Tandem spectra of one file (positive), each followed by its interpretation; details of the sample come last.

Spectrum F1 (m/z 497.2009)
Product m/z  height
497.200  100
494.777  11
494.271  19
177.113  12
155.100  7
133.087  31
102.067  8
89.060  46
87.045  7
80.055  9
By mass alone: 133.087 C6H13O3+, 89.060 C4H9O2+, 87.045 C4H7O2+. No confident formula. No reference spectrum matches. Eluted at 2.7 min.

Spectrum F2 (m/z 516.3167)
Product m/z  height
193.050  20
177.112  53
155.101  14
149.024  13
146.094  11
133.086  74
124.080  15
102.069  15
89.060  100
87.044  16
By mass alone: 133.086 C6H13O3+, 89.060 C4H9O2+, 87.044 C4H7O2+. Tentative formulas, best first: C26H46NO9+, score 0.38. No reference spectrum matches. Eluted at 2.7 min.

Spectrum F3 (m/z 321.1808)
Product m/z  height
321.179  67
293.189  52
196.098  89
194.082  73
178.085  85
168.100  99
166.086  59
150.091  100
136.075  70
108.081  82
Ion formula probably C17H25N2O4+. (p = 0.56). Eluted at 2.7 min.

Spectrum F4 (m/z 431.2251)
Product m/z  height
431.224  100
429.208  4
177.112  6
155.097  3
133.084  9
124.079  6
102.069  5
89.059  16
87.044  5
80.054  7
The ion is C19H36NaO9+. This ion alone may not settle the call. Eluted at 2.8 min.

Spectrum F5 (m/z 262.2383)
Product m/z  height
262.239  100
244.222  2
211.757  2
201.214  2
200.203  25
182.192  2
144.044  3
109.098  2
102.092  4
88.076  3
Ion formula probably C14H32NO3+. A better scan would help confirm this. Eluted at 2.8 min.

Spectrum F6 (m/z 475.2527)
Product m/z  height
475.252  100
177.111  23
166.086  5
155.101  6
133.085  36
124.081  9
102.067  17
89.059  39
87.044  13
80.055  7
Likely formula C21H40O10 ([M+Na]+, ion C21H40NaO10+). This ion alone may not settle the call. (p = 0.71). Eluted at 2.8 min.

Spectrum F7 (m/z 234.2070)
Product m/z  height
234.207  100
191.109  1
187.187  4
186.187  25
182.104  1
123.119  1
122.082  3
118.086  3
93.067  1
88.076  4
The ion is C12H28NO3+. A better scan would help confirm this. Eluted at 2.8 min.

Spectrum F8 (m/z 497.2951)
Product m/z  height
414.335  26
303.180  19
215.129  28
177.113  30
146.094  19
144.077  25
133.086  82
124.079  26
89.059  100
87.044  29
Likely formula C23H44O11 ([M+H]+, ion C23H45O11+). A better scan would help confirm this. (p = 0.78). Eluted at 2.8 min.
Possible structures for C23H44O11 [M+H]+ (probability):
  O=C(CCCCCCCC(=O)OCCOCCOCCOCCO)OCCOCCOCCO (in silico), p=6%
  O=C(O)CCCCCCCC(=O)OCCOCCOCCOCCOCCOCCOCCO (in silico), p=4%
  something else, p=90%

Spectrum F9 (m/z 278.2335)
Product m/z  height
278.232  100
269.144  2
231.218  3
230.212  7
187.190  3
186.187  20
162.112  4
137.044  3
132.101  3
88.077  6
Ion formula probably C14H32NO4+. A better scan would help confirm this. Eluted at 2.8 min.

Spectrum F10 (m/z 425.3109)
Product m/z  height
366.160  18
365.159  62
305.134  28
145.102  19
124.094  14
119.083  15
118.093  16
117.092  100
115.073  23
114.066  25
[M+H]+ of C21H44O8; best candidate, uncertain: PPG (7), CC(O)COC(C)COC(C)COC(C)COC(C)COC(C)COC(C)CO. Eluted at 2.9 min.

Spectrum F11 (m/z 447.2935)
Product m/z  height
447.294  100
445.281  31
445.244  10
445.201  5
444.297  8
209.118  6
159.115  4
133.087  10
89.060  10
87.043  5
Ion formula probably C21H44NaO8+. This ion alone may not settle the call. Eluted at 2.9 min.

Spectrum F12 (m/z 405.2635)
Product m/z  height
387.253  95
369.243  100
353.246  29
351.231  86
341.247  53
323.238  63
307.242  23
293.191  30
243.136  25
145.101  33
Neutral losses: H2O to 387.253, 2 H2O to 369.243, 3 H2O to 351.231, CH2O2 + H2O to 341.247. Likely formula C24H36O5 ([M+H]+, ion C24H37O5+). Likely class: Steroids and steroid derivatives. (p = 0.85). Eluted at 2.9 min.
Possible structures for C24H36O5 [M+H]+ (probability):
  7beta-hydroxy-3,12-dioxo-5beta-cholan-24-oate, CC(CCC(=O)O)C1CCC2C3C(O)CC4CC(=O)CCC4(C)C3CC(=O)C12C, p=18%
  3alpha,11-Dihydroxy-12-oxo-5beta-chol-9(11)-en-24-oic Acid, CC(CCC(=O)O)C1CCC2C3CCC4CC(O)CCC4(C)C3=C(O)C(=O)C12C, p=8%
  3alpha-Hydroxy-1,7-dioxo-5beta-cholan-24-oic Acid, CC(CCC(=O)O)C1CCC2C3C(=O)CC4CC(O)CC(=O)C4(C)C3CCC12C, p=4%
  something else, p=70%

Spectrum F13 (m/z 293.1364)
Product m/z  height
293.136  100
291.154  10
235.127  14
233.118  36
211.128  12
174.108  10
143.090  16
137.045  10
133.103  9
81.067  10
Ion formula probably C14H22NaO5+. Eluted at 3.0 min.

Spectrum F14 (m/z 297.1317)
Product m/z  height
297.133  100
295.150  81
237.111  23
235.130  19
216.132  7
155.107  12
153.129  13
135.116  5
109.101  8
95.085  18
Neutral losses: C2H4O2 to 237.111. By mass alone: 135.116 C10H15+, 109.101 C8H13+, 95.085 C7H11+. No confident formula. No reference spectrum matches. Eluted at 3.0 min.

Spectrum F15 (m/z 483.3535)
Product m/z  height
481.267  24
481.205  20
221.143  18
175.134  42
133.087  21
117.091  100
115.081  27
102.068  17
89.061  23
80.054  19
[M+H]+ of C24H50O9; best candidate, uncertain: PPG (8), CC(O)COC(C)COC(C)COC(C)COC(C)COC(C)COC(C)COC(C)CO. (p = 0.51). Eluted at 3.0 min.
Possible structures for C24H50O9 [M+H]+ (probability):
  PPG (8), CC(O)COC(C)COC(C)COC(C)COC(C)COC(C)COC(C)COC(C)CO, p=51%
  CC(O)COC(C)COC(C)COC(C)COCC(C)OCC(C)OCC(C)OCC(C)O, p=7%
  CCCCCCCCOCCOCCOCCOCCOCCOCCOCCOCCO, p=5%
  something else, p=37%

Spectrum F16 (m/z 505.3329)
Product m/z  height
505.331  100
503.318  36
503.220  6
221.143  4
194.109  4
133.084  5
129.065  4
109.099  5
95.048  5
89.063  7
By mass alone: 129.065 C5H9N2O2+. No confident formula. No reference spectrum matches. Eluted at 3.0 min.

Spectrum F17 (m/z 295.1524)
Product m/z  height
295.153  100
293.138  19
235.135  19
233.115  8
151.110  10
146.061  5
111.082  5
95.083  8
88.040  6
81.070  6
The ion is C14H24NaO5+. A better scan would help confirm this. Eluted at 3.0 min.

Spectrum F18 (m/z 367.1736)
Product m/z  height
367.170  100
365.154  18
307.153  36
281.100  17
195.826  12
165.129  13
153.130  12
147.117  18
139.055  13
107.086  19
Neutral losses: C2H4O2 to 307.153. Ion formula probably C17H28NaO7+. A better scan would help confirm this. Eluted at 3.1 min.

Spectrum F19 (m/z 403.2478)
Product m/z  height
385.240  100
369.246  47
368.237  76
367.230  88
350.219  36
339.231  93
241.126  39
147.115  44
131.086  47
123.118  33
Neutral losses: CH2O2 + H2O to 339.231. The ion is C24H35O5+. A better scan would help confirm this. Eluted at 3.1 min.

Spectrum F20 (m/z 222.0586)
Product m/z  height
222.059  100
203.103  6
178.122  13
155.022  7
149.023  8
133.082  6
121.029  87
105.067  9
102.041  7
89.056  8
Ion formula probably C11H12NO2S+. (p = 0.64). Eluted at 3.1 min.

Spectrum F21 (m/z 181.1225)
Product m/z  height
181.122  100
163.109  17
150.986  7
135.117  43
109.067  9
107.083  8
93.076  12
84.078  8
Neutral losses: CH2O2 to 135.117. [M+H]+ of C11H16O2; best candidate, uncertain: Dihydroactinidiolide, CC1(C)CCCC2(C)OC(=O)C=C12. Eluted at 3.1 min.

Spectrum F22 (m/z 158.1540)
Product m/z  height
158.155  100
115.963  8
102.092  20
Neutral losses: C4H8 to 102.092. The ion is C9H20NO+. A better scan would help confirm this. (p = 0.97). Eluted at 3.1 min.

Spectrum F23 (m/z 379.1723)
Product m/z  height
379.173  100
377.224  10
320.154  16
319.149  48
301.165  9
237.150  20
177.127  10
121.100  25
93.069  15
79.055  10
Neutral losses: C2H4O2 to 319.149. Likely formula C18H28O7 ([M+Na]+, ion C18H28NaO7+). Eluted at 3.1 min.

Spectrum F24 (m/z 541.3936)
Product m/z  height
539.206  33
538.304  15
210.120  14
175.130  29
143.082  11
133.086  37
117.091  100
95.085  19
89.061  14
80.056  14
Ion formula probably C27H57O10+. (p = 0.61). Eluted at 3.1 min.
Possible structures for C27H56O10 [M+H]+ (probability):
  PPG (9), CC(O)COC(C)COC(C)COC(C)COC(C)COC(C)COC(C)COC(C)COC(C)CO, p=42%
  something else, p=58%

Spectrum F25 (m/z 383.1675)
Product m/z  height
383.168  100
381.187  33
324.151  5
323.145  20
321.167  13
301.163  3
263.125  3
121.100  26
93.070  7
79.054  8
Neutral losses: C2H4O2 to 323.145. Likely formula C17H28O8 ([M+Na]+, ion C17H28NaO8+). Eluted at 3.2 min.

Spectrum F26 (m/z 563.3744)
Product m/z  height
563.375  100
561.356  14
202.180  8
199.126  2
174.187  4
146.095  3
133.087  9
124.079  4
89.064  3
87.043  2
Ion formula probably C27H56NaO10+. This ion alone may not settle the call. Eluted at 3.2 min.

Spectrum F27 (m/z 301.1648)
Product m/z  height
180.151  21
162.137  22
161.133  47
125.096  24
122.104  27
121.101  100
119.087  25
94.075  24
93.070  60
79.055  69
Neutral losses: C6H12O6 to 121.101. Likely formula C15H24O6 ([M+H]+, ion C15H25O6+). (p = 0.83). Eluted at 3.2 min.

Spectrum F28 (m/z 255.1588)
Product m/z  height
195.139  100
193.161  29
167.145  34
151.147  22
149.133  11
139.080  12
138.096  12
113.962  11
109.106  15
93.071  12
Neutral losses: C2H4O2 to 195.139. Ion formula probably C14H23O4+. A better scan would help confirm this. Eluted at 3.2 min.

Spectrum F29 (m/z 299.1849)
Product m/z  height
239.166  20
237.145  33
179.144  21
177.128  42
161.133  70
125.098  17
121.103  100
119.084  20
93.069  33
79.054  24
The ion is C16H27O5+. A better scan would help confirm this. Eluted at 3.2 min.

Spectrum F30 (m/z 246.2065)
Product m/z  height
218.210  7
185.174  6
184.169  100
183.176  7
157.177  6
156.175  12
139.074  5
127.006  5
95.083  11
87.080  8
Likely formula C13H27NO3 ([M+H]+, ion C13H28NO3+). A better scan would help confirm this. (p = 0.79). Eluted at 3.2 min.

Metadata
Organism: Homo sapiens
Instrument: maXis
Preparation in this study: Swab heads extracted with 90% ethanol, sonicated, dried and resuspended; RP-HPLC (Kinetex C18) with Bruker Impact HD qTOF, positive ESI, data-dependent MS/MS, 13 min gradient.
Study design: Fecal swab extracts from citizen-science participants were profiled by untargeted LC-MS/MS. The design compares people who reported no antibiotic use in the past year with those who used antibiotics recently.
Material: feces (swab extract)
Extract: 90% ethanol
Method: RP C18 LC-MS/MS positive, maXis qTOF
Title: AMG 500 antibiotics 09222016
Repository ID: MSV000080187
